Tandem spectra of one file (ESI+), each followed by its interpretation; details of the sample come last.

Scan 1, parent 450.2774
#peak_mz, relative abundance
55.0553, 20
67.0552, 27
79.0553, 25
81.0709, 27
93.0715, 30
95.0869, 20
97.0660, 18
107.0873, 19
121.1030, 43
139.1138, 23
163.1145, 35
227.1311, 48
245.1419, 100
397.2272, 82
Fragments with one fitting formula: 97.0660 C6H9O+, 81.0709 C6H9+, 79.0553 C6H7+, 67.0552 C5H7+, 55.0553 C4H7+. RT = 5.4 min

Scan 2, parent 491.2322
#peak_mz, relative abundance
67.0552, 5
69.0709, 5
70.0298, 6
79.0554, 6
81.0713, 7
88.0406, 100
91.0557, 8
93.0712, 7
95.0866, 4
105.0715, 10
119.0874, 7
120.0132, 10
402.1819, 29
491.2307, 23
Fragments with one fitting formula: 79.0554 C6H7+, 70.0298 C3H4NO+, 69.0709 C5H9+, 67.0552 C5H7+. RT = 5.5 min

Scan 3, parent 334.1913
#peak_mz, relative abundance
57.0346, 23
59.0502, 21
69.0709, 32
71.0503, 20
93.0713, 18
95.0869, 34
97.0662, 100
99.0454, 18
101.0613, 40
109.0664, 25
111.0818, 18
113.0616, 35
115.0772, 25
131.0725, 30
Fragments with one fitting formula: 71.0503 C4H7O+, 69.0709 C5H9+, 59.0502 C3H7O+, 57.0346 C3H5O+. RT = 5.5 min

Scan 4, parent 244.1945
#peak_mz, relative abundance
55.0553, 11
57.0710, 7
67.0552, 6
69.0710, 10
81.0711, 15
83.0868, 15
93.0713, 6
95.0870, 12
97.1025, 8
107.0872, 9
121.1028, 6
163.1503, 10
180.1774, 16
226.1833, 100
Losses from the precursor: H2O to 226.1833, CH2O2 + H2O to 180.1774. RT = 5.5 min

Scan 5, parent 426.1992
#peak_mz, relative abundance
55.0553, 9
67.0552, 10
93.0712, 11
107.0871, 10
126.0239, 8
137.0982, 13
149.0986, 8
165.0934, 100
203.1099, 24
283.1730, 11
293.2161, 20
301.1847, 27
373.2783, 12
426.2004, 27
Fragments with one fitting formula: 67.0552 C5H7+, 55.0553 C4H7+. RT = 5.5 min

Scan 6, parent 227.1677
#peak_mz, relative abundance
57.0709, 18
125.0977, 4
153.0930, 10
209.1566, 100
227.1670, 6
Losses from the precursor: H2O to 209.1566. RT = 5.5 min

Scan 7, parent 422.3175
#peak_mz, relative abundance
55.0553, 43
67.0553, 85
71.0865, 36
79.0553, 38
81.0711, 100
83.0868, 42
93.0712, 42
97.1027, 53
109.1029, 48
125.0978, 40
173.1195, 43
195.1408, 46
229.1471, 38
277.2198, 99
Fragments with one fitting formula: 83.0868 C6H11+, 81.0711 C6H9+, 79.0553 C6H7+, 71.0865 C5H11+, 67.0553 C5H7+, 55.0553 C4H7+. RT = 5.6 min

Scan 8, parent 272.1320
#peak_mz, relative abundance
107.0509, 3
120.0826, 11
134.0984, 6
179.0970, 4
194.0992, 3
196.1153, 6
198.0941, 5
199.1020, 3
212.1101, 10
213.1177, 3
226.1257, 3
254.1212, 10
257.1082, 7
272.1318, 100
Losses from the precursor: H2O to 254.1212, CH2O2 to 226.1257, C2H4O2 to 212.1101. RT = 5.6 min

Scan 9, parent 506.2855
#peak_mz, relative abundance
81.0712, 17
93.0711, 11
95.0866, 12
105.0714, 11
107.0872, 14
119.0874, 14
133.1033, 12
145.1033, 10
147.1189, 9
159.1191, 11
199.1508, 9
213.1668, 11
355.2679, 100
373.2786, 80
Fragments with one fitting formula: 95.0866 C7H11+, 93.0711 C7H9+. RT = 5.6 min

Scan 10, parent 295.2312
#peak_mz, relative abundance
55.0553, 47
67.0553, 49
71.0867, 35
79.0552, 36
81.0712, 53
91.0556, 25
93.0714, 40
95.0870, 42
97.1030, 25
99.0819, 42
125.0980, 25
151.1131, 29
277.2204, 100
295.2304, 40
Losses from the precursor: H2O to 277.2204. Fragments with one fitting formula: 79.0552 C6H7+, 71.0867 C5H11+, 67.0553 C5H7+, 55.0553 C4H7+. RT = 5.6 min

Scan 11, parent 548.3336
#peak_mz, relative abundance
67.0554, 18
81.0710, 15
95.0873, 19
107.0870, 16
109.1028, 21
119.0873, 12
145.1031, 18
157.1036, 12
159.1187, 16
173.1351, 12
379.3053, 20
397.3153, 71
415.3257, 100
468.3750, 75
Losses from the precursor: SO3 to 468.3750. Fragments with one fitting formula: 81.0710 C6H9+, 67.0554 C5H7+. RT = 5.6 min

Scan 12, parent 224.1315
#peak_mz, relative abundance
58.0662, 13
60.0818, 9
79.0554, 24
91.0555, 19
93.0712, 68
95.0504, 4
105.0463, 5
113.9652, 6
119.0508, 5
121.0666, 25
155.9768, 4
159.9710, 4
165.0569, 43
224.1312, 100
Losses from the precursor: C3H9N to 165.0569. Fragments with one fitting formula: 60.0818 C3H10N+, 58.0662 C3H8N+. RT = 5.7 min

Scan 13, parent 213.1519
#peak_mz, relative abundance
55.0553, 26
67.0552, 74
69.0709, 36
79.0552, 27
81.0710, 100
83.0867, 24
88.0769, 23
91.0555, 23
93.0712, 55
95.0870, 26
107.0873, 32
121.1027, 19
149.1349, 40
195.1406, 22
Losses from the precursor: H2O to 195.1406, CH2O2 + H2O to 149.1349. RT = 5.7 min

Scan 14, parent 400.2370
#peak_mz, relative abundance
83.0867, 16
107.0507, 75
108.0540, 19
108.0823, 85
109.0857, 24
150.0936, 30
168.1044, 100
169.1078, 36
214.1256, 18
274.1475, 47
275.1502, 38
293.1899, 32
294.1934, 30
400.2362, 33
Fragments with one fitting formula: 83.0867 C6H11+. RT = 5.7 min

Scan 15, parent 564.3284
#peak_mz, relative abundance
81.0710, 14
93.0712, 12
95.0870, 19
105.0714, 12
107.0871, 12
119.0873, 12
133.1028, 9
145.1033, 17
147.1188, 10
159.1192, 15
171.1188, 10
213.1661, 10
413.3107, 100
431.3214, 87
Fragments with one fitting formula: 81.0710 C6H9+. RT = 5.7 min

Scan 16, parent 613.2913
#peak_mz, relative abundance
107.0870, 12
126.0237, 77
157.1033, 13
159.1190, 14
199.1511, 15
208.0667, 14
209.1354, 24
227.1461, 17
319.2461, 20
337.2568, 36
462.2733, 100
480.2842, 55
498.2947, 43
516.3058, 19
No annotation. RT = 5.7 min

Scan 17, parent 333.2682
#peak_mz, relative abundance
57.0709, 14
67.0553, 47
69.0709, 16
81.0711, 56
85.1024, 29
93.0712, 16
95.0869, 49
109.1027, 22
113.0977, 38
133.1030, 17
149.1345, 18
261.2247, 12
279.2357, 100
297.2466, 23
Losses from the precursor: 2 H2O to 297.2466, 3 H2O to 279.2357. Fragments with one fitting formula: 85.1024 C6H13+, 81.0711 C6H9+, 69.0709 C5H9+, 67.0553 C5H7+, 57.0709 C4H9+. RT = 5.7 min

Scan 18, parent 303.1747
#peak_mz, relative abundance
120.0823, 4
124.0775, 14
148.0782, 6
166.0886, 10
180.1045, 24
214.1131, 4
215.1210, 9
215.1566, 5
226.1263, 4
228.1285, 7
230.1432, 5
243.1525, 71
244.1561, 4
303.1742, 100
Losses from the precursor: C2H4O2 to 243.1525. Ranked ion formulas (unconfirmed): C14H27N2O3S+ 0.53. If right, neutral C14H26N2O3S, [M+H]+. Under C14H27N2O3S+: assigned ions: 243.1525 C12H23N2OS+, 226.1263 C12H20NOS+, 215.1566 C11H23N2S+, 215.1210 C10H19N2OS+, 180.1045 C7H18NO2S+, 166.0886 C6H16NO2S+, 148.0782 C6H14NOS+. RT = 5.7 min

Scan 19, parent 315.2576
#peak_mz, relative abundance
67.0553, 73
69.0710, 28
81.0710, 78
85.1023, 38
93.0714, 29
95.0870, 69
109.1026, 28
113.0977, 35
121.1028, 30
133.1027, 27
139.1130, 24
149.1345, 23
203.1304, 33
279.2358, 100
Losses from the precursor: 2 H2O to 279.2358. Fragments with one fitting formula: 85.1023 C6H13+, 81.0710 C6H9+, 69.0710 C5H9+, 67.0553 C5H7+. RT = 5.7 min

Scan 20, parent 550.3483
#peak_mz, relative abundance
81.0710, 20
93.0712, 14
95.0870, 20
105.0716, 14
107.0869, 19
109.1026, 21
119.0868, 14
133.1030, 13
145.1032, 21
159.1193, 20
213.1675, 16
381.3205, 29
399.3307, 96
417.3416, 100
Fragments with one fitting formula: 81.0710 C6H9+. RT = 5.7 min

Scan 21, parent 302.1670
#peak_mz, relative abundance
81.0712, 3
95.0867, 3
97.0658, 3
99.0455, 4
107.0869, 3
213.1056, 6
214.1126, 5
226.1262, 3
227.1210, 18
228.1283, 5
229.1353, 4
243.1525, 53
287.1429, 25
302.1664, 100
Fragments with one fitting formula: 97.0658 C6H9O+, 95.0867 C7H11+. RT = 5.7 min

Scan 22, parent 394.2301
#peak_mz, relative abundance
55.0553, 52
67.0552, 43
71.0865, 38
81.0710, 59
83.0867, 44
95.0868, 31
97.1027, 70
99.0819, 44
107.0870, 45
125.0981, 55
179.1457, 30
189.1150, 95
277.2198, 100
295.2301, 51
Fragments with one fitting formula: 83.0867 C6H11+, 81.0710 C6H9+, 71.0865 C5H11+, 67.0552 C5H7+, 55.0553 C4H7+. RT = 5.7 min

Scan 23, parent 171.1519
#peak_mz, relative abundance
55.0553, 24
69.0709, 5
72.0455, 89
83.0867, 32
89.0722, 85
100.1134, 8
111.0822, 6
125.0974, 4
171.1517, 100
Fragments with one fitting formula: 83.0867 C6H11+, 72.0455 C3H6NO+, 69.0709 C5H9+, 55.0553 C4H7+. RT = 5.8 min

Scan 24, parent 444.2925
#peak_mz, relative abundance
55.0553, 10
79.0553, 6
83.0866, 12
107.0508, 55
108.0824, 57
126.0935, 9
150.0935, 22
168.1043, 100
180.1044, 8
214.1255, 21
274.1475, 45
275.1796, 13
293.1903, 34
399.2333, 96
The ion is C21H43NNaO7+. This ion alone may not settle the call. Some main peaks are unassigned, so the spectrum may be mixed. RT = 5.8 min

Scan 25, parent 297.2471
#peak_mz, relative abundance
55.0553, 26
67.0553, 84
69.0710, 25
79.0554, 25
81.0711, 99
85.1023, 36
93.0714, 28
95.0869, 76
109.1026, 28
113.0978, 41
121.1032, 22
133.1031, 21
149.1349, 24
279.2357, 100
Losses from the precursor: H2O to 279.2357. Fragments with one fitting formula: 85.1023 C6H13+, 81.0711 C6H9+, 79.0554 C6H7+, 69.0710 C5H9+, 67.0553 C5H7+, 55.0553 C4H7+. RT = 5.8 min

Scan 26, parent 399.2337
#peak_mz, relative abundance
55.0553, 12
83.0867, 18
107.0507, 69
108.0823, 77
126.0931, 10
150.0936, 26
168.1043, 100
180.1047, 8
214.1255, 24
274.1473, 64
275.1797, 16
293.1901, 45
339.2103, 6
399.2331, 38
Fragments with one fitting formula: 83.0867 C6H11+, 55.0553 C4H7+. RT = 5.8 min

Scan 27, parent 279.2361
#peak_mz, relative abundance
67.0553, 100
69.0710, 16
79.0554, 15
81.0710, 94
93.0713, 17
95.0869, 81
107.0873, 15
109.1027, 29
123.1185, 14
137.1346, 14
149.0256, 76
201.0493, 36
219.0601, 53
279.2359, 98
Fragments with one fitting formula: 79.0554 C6H7+, 69.0710 C5H9+, 67.0553 C5H7+. RT = 5.8 min

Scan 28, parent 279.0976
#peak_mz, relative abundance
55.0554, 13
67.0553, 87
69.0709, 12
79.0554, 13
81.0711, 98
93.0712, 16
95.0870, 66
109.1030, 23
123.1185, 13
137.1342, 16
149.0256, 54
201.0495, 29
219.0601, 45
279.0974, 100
Losses from the precursor: C6H6 to 201.0495. Fragments with one fitting formula: 81.0711 C6H9+, 79.0554 C6H7+, 69.0709 C5H9+, 67.0553 C5H7+, 55.0554 C4H7+. RT = 5.8 min

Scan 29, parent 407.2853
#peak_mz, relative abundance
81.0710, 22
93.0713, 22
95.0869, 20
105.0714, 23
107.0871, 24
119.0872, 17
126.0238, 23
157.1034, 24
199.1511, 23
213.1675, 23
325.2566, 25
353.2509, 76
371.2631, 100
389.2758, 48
Losses from the precursor: H2O to 389.2758, 2 H2O to 371.2631, 3 H2O to 353.2509. Fragments with one fitting formula: 81.0710 C6H9+. RT = 5.9 min

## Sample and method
Organism or sample type: Mus musculus
Instrument: Q Exactive
Study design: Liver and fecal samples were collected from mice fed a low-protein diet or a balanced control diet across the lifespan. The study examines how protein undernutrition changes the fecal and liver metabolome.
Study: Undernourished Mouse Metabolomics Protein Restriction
